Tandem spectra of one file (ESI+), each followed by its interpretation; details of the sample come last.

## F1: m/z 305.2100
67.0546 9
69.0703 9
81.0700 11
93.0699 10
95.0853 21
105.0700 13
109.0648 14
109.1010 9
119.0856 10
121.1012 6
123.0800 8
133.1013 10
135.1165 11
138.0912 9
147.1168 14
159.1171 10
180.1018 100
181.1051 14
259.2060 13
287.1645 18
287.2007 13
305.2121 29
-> Main product ions: 109.0648 C7H9O+, 95.0853 C7H11+. Tentative composition C19H29O3+. Confidence 0.78. It comes off at 241 s.

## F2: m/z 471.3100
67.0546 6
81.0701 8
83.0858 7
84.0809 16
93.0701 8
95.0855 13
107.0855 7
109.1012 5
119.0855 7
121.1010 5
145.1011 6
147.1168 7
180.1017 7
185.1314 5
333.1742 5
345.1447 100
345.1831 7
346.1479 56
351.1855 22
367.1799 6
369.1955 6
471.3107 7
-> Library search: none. Formula: undetermined. Small ions: 95.0855 C7H11+, 93.0701 C7H9+, 84.0809 C5H10N+. It comes off at 241 s.

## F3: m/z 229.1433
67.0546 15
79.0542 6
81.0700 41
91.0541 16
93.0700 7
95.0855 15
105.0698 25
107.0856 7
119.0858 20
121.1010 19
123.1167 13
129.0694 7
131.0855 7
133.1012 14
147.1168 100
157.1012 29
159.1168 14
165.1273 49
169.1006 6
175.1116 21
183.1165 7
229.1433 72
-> Likely the lipid FA 12:2;O2 (C12H20O4, [M+H]+). Confidence 0.75. It comes off at 241 s.

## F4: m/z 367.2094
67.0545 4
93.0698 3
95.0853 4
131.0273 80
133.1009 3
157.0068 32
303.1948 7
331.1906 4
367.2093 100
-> Tentative composition C18H32NaO6+. This scan alone may not settle the call. Some main peaks are unassigned, so the spectrum may be mixed. It comes off at 242 s.

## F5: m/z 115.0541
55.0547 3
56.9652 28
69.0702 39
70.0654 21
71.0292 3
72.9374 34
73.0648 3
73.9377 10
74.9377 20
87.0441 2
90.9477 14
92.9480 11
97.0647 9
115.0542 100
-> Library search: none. Formula: undetermined. It comes off at 243 s.

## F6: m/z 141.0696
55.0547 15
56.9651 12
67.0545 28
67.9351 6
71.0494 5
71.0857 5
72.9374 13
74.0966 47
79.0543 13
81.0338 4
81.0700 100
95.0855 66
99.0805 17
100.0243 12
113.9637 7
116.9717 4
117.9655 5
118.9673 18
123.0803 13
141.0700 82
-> Tentative composition C11H9+. It comes off at 243 s.

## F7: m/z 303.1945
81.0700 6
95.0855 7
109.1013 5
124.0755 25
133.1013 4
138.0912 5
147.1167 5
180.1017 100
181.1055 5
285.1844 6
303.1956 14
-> Composition C19H27O3+; not identified further. This scan alone may not settle the call. Some main peaks are unassigned, so the spectrum may be mixed. It comes off at 244 s.

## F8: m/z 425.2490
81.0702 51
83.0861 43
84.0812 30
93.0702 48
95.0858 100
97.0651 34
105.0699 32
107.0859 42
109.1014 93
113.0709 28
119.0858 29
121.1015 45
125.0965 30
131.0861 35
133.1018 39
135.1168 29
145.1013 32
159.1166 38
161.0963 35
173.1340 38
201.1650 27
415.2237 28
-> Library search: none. Formula candidates: C18H37N2O9+ (score 0.35, explains 95%). Small ions: 109.1014 C8H13+, 95.0858 C7H11+, 81.0702 C6H9+. It comes off at 244 s.

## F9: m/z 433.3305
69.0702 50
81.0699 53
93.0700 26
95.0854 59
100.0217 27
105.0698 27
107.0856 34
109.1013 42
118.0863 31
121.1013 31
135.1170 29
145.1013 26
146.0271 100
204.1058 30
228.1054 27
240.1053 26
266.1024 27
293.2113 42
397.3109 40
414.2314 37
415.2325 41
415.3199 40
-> Assigned ions: 95.0854 C7H11+, 81.0699 C6H9+. Composition C27H45O4+; not identified further. Confidence 0.98. It comes off at 246 s.
Candidates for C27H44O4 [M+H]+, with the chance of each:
  Calcitetrol, C=C1C(=CC=C2CCCC3(C)C2CCC3C(C)CCC(O)C(C)(C)O)CC(O)CC1O, p=0.25
  3beta,4beta-dihydroxycholest-5-en-26-oate, CC(CCCC(C)C1CCC2C3CC=C4C(O)C(O)CCC4(C)C3CCC12C)C(=O)O, p=0.08
  CC(CCCC(C)(C)O)C1CCC2C(=CC3OOCC4=C3CC(O)CC4)CCCC21C, p=0.07
  CC(C)CCCC(C)C1CCC2C3CC=C(C(=O)O)C(C)(CCC(=O)O)C3CCC12C, p=0.06
  other, p=0.54

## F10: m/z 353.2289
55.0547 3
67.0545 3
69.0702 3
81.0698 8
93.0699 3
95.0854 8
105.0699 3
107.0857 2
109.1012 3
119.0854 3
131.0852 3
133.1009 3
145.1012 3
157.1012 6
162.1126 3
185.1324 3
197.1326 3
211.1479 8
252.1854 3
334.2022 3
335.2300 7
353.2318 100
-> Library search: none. Formula: undetermined. Small ions: 157.1012 C12H13+, 95.0854 C7H11+, 81.0698 C6H9+. It comes off at 246 s.

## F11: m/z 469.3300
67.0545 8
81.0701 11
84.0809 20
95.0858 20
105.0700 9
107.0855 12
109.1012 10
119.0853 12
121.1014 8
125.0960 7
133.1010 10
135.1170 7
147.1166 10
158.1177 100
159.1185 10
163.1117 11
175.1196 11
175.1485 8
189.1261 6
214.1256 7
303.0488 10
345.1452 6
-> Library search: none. Formula candidates: C22H49N2O6S+ (score 0.37, explains 91%). Small ions: 158.1177 C8H16NO2+, 95.0858 C7H11+, 84.0809 C5H10N+. It comes off at 247 s.

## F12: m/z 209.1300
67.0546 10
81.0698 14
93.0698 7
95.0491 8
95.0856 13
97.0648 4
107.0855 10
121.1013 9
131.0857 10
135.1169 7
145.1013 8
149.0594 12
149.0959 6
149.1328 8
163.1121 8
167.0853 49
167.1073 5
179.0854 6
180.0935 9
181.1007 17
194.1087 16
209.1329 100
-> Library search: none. Formula: undetermined. Small ions: 107.0855 C8H11+, 95.0856 C7H11+, 81.0698 C6H9+. It comes off at 247 s.

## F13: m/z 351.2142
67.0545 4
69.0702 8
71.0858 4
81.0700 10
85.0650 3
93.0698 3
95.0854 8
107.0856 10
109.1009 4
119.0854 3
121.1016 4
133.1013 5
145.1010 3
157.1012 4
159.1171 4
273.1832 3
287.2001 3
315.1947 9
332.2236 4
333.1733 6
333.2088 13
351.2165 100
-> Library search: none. Formula: undetermined. Small ions: 107.0856 C8H11+, 95.0854 C7H11+, 81.0700 C6H9+. It comes off at 248 s.

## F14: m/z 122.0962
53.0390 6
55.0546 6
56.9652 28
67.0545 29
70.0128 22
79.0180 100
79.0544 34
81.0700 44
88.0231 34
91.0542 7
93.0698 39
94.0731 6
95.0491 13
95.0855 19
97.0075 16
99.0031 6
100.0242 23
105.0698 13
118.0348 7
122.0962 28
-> Composition C8H12N+; not identified further. It comes off at 248 s.

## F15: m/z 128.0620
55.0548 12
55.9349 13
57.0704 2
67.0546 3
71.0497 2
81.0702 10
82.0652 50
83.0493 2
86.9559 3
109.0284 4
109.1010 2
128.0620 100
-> Likely inorganic or metal-containing ion. This scan alone may not settle the call. Confidence 0.78. It comes off at 248 s.

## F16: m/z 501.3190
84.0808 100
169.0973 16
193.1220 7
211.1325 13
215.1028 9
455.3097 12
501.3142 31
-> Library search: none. Formula: undetermined. Small ions: 169.0973 C8H13N2O2+, 84.0808 C5H10N+. It comes off at 249 s.

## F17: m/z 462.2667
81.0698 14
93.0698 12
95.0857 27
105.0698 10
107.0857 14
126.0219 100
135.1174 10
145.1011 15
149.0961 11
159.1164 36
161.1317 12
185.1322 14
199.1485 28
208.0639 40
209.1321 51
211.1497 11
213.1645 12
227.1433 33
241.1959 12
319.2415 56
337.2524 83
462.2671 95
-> Assigned ions: 337.2524 C24H33O+, 319.2415 C24H31+, 126.0219 C2H8NO3S+. Tentative composition C26H40NO4S+. Confidence 0.64. It comes off at 249 s.

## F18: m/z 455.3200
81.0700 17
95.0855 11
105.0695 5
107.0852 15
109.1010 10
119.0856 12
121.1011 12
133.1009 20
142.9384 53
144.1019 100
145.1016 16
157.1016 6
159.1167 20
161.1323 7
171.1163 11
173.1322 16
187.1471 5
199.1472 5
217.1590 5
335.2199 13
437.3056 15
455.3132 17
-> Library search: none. Formula: undetermined. Small ions: 159.1167 C12H15+, 144.1019 C7H14NO2+, 133.1009 C10H13+. It comes off at 250 s.

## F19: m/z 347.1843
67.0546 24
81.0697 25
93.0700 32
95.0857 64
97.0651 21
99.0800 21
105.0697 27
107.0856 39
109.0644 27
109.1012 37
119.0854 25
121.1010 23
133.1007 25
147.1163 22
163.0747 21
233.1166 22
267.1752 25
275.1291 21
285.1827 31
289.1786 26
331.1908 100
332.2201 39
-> C20H27O5+; most likely C20H26O5 as [M+H]+. No structure assigned. This scan alone may not settle the call. Confidence 0.80. It comes off at 250 s.

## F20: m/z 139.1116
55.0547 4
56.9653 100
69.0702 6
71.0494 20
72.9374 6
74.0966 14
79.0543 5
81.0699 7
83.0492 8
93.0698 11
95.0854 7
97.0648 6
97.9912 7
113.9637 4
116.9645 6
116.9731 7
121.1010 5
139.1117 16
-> Peaks explained: 93.0698 C7H9+, 83.0492 C5H7O+, 81.0699 C6H9+, 71.0494 C4H7O+. C9H15O+; most likely C9H14O as [M+H]+. No structure assigned. Some main peaks are unassigned, so the spectrum may be mixed. It comes off at 250 s.

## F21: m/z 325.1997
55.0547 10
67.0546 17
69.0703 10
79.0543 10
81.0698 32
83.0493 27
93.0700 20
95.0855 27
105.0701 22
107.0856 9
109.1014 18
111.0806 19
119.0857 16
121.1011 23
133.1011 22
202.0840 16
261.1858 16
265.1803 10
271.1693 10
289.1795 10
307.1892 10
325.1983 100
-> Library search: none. Formula: undetermined. Losses from the precursor: H2O to 307.1892, 2 H2O to 289.1795, 3 H2O to 271.1693. Small ions: 95.0855 C7H11+, 83.0493 C5H7O+, 81.0698 C6H9+. It comes off at 251 s.

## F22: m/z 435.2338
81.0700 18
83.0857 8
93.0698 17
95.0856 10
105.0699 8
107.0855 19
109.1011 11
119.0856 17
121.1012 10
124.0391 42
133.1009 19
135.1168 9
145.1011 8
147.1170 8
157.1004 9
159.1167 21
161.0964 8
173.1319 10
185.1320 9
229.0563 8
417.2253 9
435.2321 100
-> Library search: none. Formula candidates: C20H39N2O4S2+ (score 0.13, explains 100%). Small ions: 159.1167 C12H15+, 133.1009 C10H13+, 124.0391 C6H6NO2+. It comes off at 251 s.

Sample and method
Source: Mus musculus
MS platform: Q Exactive
Preparation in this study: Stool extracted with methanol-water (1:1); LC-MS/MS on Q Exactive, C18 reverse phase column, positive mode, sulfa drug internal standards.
Run details: material: stool; strain: C57BL/6N; sleep: ad libitum; extract: methanol-water (1:1); treatment: BBS (control); time: surgery; method: C18 reverse phase, positive mode, Q Exactive; latitude and longitude as deposited: 42.06 N, 87.67 W
Data set: ONR Primary - Stool
